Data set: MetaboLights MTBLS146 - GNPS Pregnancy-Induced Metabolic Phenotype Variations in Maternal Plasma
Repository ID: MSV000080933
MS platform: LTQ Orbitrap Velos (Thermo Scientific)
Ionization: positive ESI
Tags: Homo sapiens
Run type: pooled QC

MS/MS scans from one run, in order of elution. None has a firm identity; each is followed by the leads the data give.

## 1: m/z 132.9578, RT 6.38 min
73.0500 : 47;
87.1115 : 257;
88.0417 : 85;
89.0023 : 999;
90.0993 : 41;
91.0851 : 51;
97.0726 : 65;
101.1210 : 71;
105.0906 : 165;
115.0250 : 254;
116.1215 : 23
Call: Reads as inorganic or metal-containing ion. This scan alone may not settle the call. Confidence 0.66.

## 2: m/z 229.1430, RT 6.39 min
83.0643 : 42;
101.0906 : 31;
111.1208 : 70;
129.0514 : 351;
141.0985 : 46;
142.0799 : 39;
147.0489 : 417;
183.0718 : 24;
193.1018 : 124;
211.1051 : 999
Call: Best ion formula, uncertain: C12H21O4+. This scan alone may not settle the call. Some main peaks are unassigned, so the spectrum may be mixed.

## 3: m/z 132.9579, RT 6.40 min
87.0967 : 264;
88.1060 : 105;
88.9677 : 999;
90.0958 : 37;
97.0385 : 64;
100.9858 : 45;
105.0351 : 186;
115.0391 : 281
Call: Reads as inorganic or metal-containing ion. This scan alone may not settle the call. Confidence 0.65.
